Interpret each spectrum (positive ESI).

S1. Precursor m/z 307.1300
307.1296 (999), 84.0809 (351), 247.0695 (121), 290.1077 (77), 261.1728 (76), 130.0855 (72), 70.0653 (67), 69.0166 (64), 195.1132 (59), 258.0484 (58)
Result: Low-mass fragments fit 84.0809 C5H10N+, 70.0653 C4H8N+. Eluted at 32 s.

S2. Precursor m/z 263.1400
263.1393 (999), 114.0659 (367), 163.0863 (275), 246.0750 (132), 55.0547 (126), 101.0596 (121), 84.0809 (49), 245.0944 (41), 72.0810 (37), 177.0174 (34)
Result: Low-mass fragments fit 101.0596 C5H9O2+, 84.0809 C5H10N+, 72.0810 C4H10N+, 55.0547 C4H7+. Eluted at 33 s.

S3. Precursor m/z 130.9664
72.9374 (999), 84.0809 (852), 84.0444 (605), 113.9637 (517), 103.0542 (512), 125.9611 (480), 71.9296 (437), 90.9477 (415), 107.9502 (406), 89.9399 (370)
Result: Likely iron adduct ion: FeC2H5NO2+. Confidence 0.97. Eluted at 33 s.

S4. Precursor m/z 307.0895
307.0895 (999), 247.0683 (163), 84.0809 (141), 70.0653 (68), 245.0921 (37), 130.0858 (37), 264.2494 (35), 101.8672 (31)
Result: Ion formula probably C12H16N2NaO6+. This scan alone may not settle the call. Confidence 0.70. Eluted at 34 s.
Peak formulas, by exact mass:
- 70.0653: C4H8N+
- 84.0809: C5H10N+
- 130.0858: C6H12NO2+
- 247.0683: C10H12N2NaO4+ (C2H4O2 lost)
- 307.0895: C12H16N2NaO6+ (precursor)

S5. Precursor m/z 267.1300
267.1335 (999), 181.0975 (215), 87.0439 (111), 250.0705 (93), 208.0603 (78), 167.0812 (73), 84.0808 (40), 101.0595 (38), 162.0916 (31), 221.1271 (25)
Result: Low-mass fragments fit 101.0595 C5H9O2+, 87.0439 C4H7O2+, 84.0808 C5H10N+. Eluted at 34 s.

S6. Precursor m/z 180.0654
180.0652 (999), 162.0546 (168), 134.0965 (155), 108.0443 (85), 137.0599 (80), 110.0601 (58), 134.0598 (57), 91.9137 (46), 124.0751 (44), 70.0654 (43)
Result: Likely formula C9H9NO3 ([M+H]+, ion C9H10NO3+). Confidence 0.75. Eluted at 35 s.
Peak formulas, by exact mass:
- 108.0443: C6H6NO+ (C3H4O2 lost)
- 110.0601: C6H8NO+ (C3H2O2 lost)
- 124.0751: C7H10NO+ (C2O2 lost)
- 134.0598: C8H8NO+ (CH2O2 lost)
- 137.0599: C8H9O2+ (HNCO lost)
- 162.0546: C9H8NO2+ (H2O lost)
- 180.0652: C9H10NO3+ (precursor)
Possible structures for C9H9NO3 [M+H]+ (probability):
- 0.35 Adrenochrome, CN1CC(O)C2=CC(=O)C(=O)C=C21
- 0.15 N-(3,4-dihydroxyphenyl)prop-2-enamide, C=CC(=O)Nc1ccc(O)c(O)c1
- 0.09 N-(4-hydroxyphenyl)-2-oxopropanamide, CC(=O)C(=O)Nc1ccc(O)cc1
- 0.03 N-(4-methoxyphenyl)-2-oxoacetamide, COc1ccc(NC(=O)C=O)cc1
- 0.38 none of these

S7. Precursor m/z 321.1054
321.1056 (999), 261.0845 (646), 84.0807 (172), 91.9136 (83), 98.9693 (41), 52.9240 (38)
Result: Ion formula probably C13H18N2NaO6+. Confidence 0.88. Eluted at 36 s.
Peak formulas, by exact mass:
- 84.0807: C5H10N+
- 98.9693: CNaO4+
- 261.0845: C11H14N2NaO4+ (C2H4O2 lost)
- 321.1056: C13H18N2NaO6+ (precursor)

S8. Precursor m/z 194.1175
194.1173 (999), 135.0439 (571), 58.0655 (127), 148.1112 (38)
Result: Tentatively (4-carboxyphenyl)methyl-trimethylazanium, C[N+](C)(C)Cc1ccc(C(=O)O)cc1 (C11H16NO2, [M]+). Confidence 0.56. Eluted at 37 s.
Peak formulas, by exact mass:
- 58.0655: C3H8N+
- 135.0439: C8H7O2+ (C3H9N lost)
- 148.1112: C10H14N+ (CH2O2 lost)
- 194.1173: C11H16NO2+ (precursor)
Possible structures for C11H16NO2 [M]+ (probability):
- 0.56 (4-carboxyphenyl)methyl-trimethylazanium, C[N+](C)(C)Cc1ccc(C(=O)O)cc1
- 0.06 (3-carboxyphenyl)methyl-trimethylazanium, C[N+](C)(C)Cc1cccc(C(=O)O)c1
- 0.38 none of these

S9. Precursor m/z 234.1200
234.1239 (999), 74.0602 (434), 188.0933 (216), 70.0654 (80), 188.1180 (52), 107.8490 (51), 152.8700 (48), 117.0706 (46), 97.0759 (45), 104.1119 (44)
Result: Low-mass fragments fit 97.0759 C5H9N2+, 74.0602 C3H8NO+, 70.0654 C4H8N+. Eluted at 39 s.

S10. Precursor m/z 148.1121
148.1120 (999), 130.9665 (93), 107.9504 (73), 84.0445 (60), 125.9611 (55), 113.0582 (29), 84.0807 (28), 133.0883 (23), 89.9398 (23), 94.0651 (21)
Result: Ion formula probably C10H14N+. Possibly formed in the source. Eluted at 39 s.

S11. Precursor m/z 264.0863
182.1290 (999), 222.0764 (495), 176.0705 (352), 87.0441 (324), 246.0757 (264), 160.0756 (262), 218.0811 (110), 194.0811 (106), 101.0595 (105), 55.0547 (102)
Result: Mass differences fit H2O to 246.0757, C2H2O to 222.0764, CH2O2 to 218.0811. Low-mass fragments fit 101.0595 C5H9O2+, 87.0441 C4H7O2+, 55.0547 C4H7+. Eluted at 41 s.

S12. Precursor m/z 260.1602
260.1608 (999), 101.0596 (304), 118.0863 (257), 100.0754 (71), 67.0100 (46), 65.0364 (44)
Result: Ion formula probably C11H22N3O4+. Confidence 0.68. Eluted at 41 s.
Peak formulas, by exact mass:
- 100.0754: C5H10NO+
- 101.0596: C5H9O2+
- 118.0863: C5H12NO2+
- 260.1608: C11H22N3O4+ (precursor)
Possible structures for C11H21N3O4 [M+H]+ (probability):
- 0.24 CC(CNC(=O)C(NC(N)=O)C(C)C)CC(=O)O
- 0.76 none of these

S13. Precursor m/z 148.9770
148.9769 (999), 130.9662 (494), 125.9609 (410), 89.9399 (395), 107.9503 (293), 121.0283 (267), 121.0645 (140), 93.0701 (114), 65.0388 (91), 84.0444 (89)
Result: Likely iron adduct ion: FeC2H7NO3+. Confidence 0.97. Eluted at 43 s.

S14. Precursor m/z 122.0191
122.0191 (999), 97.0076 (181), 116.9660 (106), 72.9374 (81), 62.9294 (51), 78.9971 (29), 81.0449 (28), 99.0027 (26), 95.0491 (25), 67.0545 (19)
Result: Unknown. Eluted at 47 s.

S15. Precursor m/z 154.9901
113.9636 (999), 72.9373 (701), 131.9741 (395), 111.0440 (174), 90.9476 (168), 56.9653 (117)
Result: Reads as inorganic or metal-containing ion. Confidence 0.80. Eluted at 48 s.

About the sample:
Species: Mus musculus
MS platform: Q Exactive
Strain: C57BL/6N
Treatment: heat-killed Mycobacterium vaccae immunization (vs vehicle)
Social defeat: SD
Method: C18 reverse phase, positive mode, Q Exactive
Setting: normal light:dark cycle
Time: day 48
Material: feces
Latitude and longitude as deposited: 40.10 N, 107.25 W
Project: ONR Primary - Stool
